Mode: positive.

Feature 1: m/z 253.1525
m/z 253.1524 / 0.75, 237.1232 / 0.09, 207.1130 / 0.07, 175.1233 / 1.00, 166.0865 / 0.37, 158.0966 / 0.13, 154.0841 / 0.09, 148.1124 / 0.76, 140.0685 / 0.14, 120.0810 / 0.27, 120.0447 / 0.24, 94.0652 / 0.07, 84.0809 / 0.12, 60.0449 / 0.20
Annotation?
Likely formula C11H22N2O3 ([M+Na]+, ion C11H22N2NaO3+). Class: Carboxylic acids and derivatives. Retention time: 47 s.
Peaks: m/z 253.1524 C11H22N2NaO3+ (precursor); m/z 175.1233 C11H15N2+; m/z 166.0865 C9H12NO2+; m/z 158.0966 C11H12N+; m/z 154.0841 C6H13NNaO2+; m/z 148.1124 C10H14N+; m/z 140.0685 C5H11NNaO2+; m/z 120.0810 C8H10N+; m/z 120.0447 C7H6NO+; m/z 94.0652 C6H8N+; m/z 84.0809 C5H10N+; m/z 60.0449 C2H6NO+

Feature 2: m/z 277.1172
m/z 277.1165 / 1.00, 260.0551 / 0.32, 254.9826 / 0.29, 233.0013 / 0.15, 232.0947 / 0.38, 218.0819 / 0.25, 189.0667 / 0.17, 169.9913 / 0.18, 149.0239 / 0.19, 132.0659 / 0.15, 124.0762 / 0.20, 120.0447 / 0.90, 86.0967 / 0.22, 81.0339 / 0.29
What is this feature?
Precursor loses CH3NO to 232.0947. Fragments with one fitting formula: 132.0659 C5H10NO3+, 124.0762 C7H10NO+, 86.0967 C5H12N+, 81.0339 C5H5O+. Commonly read as 86.0967 (leucine or isoleucine immonium), though other structures fit. Formula: undetermined. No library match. Retention time: 48 s.

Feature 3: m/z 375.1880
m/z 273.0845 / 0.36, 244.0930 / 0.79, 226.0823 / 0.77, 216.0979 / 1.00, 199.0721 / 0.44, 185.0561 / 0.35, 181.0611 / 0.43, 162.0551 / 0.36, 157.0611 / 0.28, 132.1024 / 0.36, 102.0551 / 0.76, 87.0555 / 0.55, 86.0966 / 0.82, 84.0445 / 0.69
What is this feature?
[M+H]+ of C15H26N4O7; a weak lead is Asn-Glu-Ile, CCC(C)C(NC(=O)C(CCC(=O)O)NC(=O)C(N)CC(N)=O)C(=O)O or something close to it. Retention time: 50 s.
Chance of each structure for C15H26N4O7 [M+H]+: Asn-Glu-Ile, CCC(C)C(NC(=O)C(CCC(=O)O)NC(=O)C(N)CC(N)=O)C(=O)O: 0.34; Asn-Glu-Leu, CC(C)CC(NC(=O)C(CCC(=O)O)NC(=O)C(N)CC(N)=O)C(=O)O: 0.03; other: 0.63
Peaks: m/z 244.0930 C9H14N3O5+; m/z 226.0823 C9H12N3O4+; m/z 216.0979 C8H14N3O4+; m/z 199.0721 C8H11N2O4+; m/z 185.0561 C7H9N2O4+; m/z 181.0611 C8H9N2O3+; m/z 162.0551 C9H8NO2+; m/z 157.0611 C6H9N2O3+; m/z 132.1024 C6H14NO2+; m/z 102.0551 C4H8NO2+; m/z 87.0555 C3H7N2O+; m/z 86.0966 C5H12N+; m/z 84.0445 C4H6NO+

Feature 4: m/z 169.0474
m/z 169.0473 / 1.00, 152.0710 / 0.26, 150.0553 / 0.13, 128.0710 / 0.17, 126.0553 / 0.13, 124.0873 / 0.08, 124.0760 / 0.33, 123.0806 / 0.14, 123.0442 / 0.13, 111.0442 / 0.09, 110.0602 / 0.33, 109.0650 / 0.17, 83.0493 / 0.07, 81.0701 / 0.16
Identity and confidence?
Fragments with one fitting formula: 83.0493 C5H7O+. Formula: undetermined. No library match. Retention time: 50 s.

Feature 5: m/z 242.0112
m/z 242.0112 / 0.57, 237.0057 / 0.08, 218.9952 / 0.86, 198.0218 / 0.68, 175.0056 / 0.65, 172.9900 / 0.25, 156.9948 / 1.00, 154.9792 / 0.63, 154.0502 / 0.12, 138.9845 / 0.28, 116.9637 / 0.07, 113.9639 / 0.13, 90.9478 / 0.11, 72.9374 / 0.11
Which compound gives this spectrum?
Likely iron adduct ion: FeC8H12NO4+. Retention time: 50 s.

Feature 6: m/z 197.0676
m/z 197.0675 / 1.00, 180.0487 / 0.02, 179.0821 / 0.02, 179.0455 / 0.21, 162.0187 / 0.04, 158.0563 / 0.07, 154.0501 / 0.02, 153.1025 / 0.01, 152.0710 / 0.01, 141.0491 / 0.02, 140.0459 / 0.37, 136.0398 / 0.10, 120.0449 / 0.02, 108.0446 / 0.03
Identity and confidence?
[M+H]+ of C7H8N4O3; best candidate, uncertain: 1,7-dimethyluric acid, Cn1c(=O)[nH]c2[nH]c(=O)n(C)c2c1=O. Class: Imidazopyrimidines. Retention time: 52 s.
Chance of each structure for C7H8N4O3 [M+H]+: 1,7-dimethyluric acid, Cn1c(=O)[nH]c2[nH]c(=O)n(C)c2c1=O: 0.58; 1,9-dimethyluric acid, Cn1c(=O)[nH]c2c([nH]c(=O)n2C)c1=O: 0.04; 1,3-dimethyluric acid, Cn1c(=O)c2[nH]c(=O)[nH]c2n(C)c1=O: 0.04; other: 0.34
Peaks: m/z 197.0675 C7H9N4O3+ (precursor); m/z 158.0563 C5H8N3O3+; m/z 140.0459 C5H6N3O2+; m/z 108.0446 C6H6NO+

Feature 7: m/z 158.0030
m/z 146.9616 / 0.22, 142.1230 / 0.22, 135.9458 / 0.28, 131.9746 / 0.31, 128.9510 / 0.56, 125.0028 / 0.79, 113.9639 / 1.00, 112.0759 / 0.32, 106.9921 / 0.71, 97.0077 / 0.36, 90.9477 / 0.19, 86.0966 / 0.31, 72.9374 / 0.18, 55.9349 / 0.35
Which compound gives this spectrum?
Reads as inorganic or metal-containing ion. Retention time: 53 s.

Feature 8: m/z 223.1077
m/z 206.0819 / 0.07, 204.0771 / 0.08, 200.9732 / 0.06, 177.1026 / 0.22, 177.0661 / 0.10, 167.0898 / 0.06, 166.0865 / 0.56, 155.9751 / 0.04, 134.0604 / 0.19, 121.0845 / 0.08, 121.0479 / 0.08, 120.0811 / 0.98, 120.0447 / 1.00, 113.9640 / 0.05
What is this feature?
[M+H]+ of C11H14N2O3; probably Glycyl-phenylalanine, NCC(=O)NC(Cc1ccccc1)C(=O)O or a near isomer. Class: Carboxylic acids and derivatives. Retention time: 54 s.
Chance of each structure for C11H14N2O3 [M+H]+: Glycyl-phenylalanine, NCC(=O)NC(Cc1ccccc1)C(=O)O: 0.83; other: 0.17
Peaks: m/z 206.0819 C11H12NO3+; m/z 177.1026 C10H13N2O+; m/z 177.0661 C9H9N2O2+; m/z 166.0865 C9H12NO2+; m/z 134.0604 C8H8NO+; m/z 120.0811 C8H10N+; m/z 120.0447 C7H6NO+

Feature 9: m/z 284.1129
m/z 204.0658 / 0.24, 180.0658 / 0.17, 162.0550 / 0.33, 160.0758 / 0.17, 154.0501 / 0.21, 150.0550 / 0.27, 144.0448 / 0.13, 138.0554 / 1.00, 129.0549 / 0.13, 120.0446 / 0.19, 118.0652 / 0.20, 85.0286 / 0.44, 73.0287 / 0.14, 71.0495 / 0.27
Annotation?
[M+H]+ of C13H17NO6; best candidate, uncertain: CC1OC(Nc2ccc(C(=O)O)cc2)C(O)C(O)C1O. Retention time: 54 s.
Chance of each structure for C13H17NO6 [M+H]+: CC1OC(Nc2ccc(C(=O)O)cc2)C(O)C(O)C1O: 0.67; 1-O-(2-aminobenzoyl)-rhamnoside, CC1OC(OC(=O)c2ccccc2N)C(O)C(O)C1O: 0.11; 2-[(3,4,5-trihydroxy-6-methyloxan-2-yl)amino]benzoic acid, CC1OC(Nc2ccccc2C(=O)O)C(O)C(O)C1O: 0.05; other: 0.17
Peaks: m/z 204.0658 C11H10NO3+; m/z 180.0658 C9H10NO3+; m/z 162.0550 C9H8NO2+; m/z 160.0758 C10H10NO+; m/z 154.0501 C7H8NO3+; m/z 150.0550 C8H8NO2+; m/z 144.0448 C9H6NO+; m/z 138.0554 C7H8NO2+; m/z 129.0549 C6H9O3+; m/z 120.0446 C7H6NO+; m/z 118.0652 C8H8N+; m/z 85.0286 C4H5O2+; m/z 73.0287 C3H5O2+; m/z 71.0495 C4H7O+

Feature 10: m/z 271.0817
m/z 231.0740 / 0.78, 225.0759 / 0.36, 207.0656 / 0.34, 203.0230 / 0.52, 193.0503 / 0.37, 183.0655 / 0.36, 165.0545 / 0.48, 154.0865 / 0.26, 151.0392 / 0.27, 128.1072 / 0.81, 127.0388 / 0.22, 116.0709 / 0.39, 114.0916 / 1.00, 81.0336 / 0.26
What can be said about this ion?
Precursor loses CH2O2 to 225.0759, CH2O2 + H2O to 207.0656. Fragments with one fitting formula: 116.0709 C5H10NO2+, 81.0336 C5H5O+. Formula: undetermined. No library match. Retention time: 55 s.

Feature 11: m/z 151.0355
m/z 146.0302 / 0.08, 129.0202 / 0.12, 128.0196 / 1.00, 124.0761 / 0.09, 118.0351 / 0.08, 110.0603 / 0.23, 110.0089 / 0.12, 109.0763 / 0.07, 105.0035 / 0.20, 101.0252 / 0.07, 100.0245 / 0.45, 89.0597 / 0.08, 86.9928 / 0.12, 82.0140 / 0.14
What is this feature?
Likely magnesium adduct ion: MgC5H7N2O2+. This scan alone may not settle the call. Retention time: 55 s.

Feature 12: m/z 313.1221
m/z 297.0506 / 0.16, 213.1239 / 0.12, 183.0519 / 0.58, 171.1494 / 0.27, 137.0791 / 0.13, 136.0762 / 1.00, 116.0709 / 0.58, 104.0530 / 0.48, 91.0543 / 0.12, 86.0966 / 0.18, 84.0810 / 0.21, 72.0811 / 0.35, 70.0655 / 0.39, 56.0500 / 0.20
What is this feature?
[M+H]+ of C14H20N2O4S; probably Methionyl-tyrosine, CSCCC(N)C(=O)NC(Cc1ccc(O)cc1)C(=O)O or a near isomer. Class: Carboxylic acids and derivatives. Retention time: 55 s.
Chance of each structure for C14H20N2O4S [M+H]+: Methionyl-tyrosine, CSCCC(N)C(=O)NC(Cc1ccc(O)cc1)C(=O)O: 0.72; other: 0.28
Peaks: m/z 213.1239 C10H17N2O3+; m/z 136.0762 C8H10NO+; m/z 116.0709 C5H10NO2+; m/z 104.0530 C4H10NS+; m/z 91.0543 C7H7+; m/z 86.0966 C5H12N+; m/z 84.0810 C5H10N+; m/z 72.0811 C4H10N+; m/z 70.0655 C4H8N+; m/z 56.0500 C3H6N+

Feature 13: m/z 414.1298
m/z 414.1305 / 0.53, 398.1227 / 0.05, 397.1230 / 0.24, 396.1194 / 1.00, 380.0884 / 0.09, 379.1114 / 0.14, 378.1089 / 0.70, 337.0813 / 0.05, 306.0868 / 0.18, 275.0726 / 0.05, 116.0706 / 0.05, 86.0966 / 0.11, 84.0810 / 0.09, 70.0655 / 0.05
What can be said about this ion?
Precursor loses H2O to 396.1194, 2 H2O to 378.1089. Ranked ion formulas (unconfirmed): C20H20N3O7+ 0.79. The first would be C20H19N3O7 as [M+H]+. Assuming C20H20N3O7+: fragments: 396.1194 C20H18N3O6+, 380.0884 C19H14N3O6+, 378.1089 C20H16N3O5+, 337.0813 C18H13N2O5+, 306.0868 C17H12N3O3+, 116.0706 C5H10NO2+, 86.0966 C5H12N+, 84.0810 C5H10N+, 70.0655 C4H8N+. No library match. Retention time: 56 s.

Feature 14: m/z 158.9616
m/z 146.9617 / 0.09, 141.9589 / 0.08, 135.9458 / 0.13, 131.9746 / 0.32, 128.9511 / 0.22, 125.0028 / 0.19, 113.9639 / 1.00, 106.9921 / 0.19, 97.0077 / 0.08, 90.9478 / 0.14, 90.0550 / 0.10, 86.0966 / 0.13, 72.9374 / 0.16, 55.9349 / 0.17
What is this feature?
Reads as inorganic or metal-containing ion. Retention time: 56 s.

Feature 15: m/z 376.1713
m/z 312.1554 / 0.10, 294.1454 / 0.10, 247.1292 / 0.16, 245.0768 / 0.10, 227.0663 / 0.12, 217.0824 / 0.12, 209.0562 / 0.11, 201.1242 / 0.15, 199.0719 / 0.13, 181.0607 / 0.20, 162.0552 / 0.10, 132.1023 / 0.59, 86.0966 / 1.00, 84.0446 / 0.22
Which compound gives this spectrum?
[M+H]+ of C15H25N3O8; a weak lead is Glu-Asp-Ile, CCC(C)C(NC(=O)C(CC(=O)O)NC(=O)C(N)CCC(=O)O)C(=O)O or something close to it. Class: Polypeptides. Retention time: 58 s.
Chance of each structure for C15H25N3O8 [M+H]+: Glu-Asp-Ile, CCC(C)C(NC(=O)C(CC(=O)O)NC(=O)C(N)CCC(=O)O)C(=O)O: 0.28; Glu-Asp-Leu, CC(C)CC(NC(=O)C(CC(=O)O)NC(=O)C(N)CCC(=O)O)C(=O)O: 0.05; other: 0.67
Peaks: m/z 312.1554 C14H22N3O5+; m/z 294.1454 C14H20N3O4+; m/z 247.1292 C10H19N2O5+; m/z 245.0768 C9H13N2O6+; m/z 227.0663 C9H11N2O5+; m/z 217.0824 C8H13N2O5+; m/z 201.1242 C9H17N2O3+; m/z 199.0719 C8H11N2O4+; m/z 181.0607 C8H9N2O3+; m/z 162.0552 C9H8NO2+; m/z 132.1023 C6H14NO2+; m/z 86.0966 C5H12N+; m/z 84.0446 C4H6NO+

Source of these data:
Sample origin: Homo sapiens
Mass spectrometer: Q Exactive
Preparation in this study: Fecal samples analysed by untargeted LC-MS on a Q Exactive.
Clinical group: inflammatory bowel disease
Material: feces
Title: IBD Stool Samples Metabolomics
